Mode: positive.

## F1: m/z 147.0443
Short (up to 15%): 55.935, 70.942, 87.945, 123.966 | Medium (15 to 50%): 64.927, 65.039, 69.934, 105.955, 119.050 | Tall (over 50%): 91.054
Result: Best ion formula, uncertain: C9H7O2+. The call may need more than this one scan. Confidence 0.84. Eluted at 1.7 min.
Assigned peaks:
  65.039: C5H5+
  91.054: C7H7+
  119.050: C8H7O+

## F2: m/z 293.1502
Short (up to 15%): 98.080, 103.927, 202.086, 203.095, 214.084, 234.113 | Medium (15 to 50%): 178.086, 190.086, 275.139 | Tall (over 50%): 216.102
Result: Probably not a sample metabolite as such: calcium adduct ion, CaC9H25N4O4+. Confidence 0.59. Eluted at 1.6 min.

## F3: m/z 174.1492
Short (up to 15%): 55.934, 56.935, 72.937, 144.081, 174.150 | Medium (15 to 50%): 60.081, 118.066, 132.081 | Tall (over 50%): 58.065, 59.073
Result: Ion C9H20NO2+, likely [M+H]+ of C9H19NO2; structure open. Confidence 0.77. Eluted at 1.6 min.
Assigned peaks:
  58.065: C3H8N+
  60.081: C3H10N+
  174.150: C9H20NO2+ (precursor)
Chance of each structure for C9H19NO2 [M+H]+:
  [(1S)-1-carboxy-3-methylbutyl]-trimethylazanium, CC(C)CC(C(=O)[O-])[N+](C)(C)C 0.10
  other 0.90

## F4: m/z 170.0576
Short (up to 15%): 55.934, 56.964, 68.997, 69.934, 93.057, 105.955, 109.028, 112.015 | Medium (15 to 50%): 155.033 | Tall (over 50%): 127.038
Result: Fragments with one fitting formula: 127.038 C6H7O3+, 109.028 C6H5O2+. Eluted at 1.8 min.

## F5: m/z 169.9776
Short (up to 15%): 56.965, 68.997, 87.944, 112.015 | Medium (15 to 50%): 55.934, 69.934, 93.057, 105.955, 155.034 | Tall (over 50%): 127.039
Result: No annotation. Eluted at 1.8 min.

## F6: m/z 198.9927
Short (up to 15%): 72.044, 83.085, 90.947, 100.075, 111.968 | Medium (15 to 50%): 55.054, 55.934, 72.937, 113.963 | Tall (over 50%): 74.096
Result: Probably not a sample metabolite as such: iron adduct ion, FeC6H9NO3+. Confidence 0.84. Eluted at 1.9 min.

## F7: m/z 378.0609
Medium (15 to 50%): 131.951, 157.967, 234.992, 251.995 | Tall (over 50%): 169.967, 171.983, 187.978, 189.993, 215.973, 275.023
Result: Reads as inorganic or metal-containing ion. Confidence 0.80. Eluted at 1.9 min.

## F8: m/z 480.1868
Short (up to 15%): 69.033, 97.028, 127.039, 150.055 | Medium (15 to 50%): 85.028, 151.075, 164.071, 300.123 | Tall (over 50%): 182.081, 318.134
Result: Ion C23H30NO10+, likely [M+H]+ of C23H29NO10; structure open. Confidence 0.71. Eluted at 1.8 min.
Assigned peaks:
  69.033: C4H5O+
  85.028: C4H5O2+
  97.028: C5H5O2+
  127.039: C6H7O3+
  150.055: C8H8NO2+
  151.075: C9H11O2+
  164.071: C9H10NO2+
  182.081: C9H12NO3+
  300.123: C17H18NO4+
  318.134: C17H20NO5+

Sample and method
Organism or sample type: Piper nigrum
Method: Orbitrap ID-X, LC-MS/MS
Study: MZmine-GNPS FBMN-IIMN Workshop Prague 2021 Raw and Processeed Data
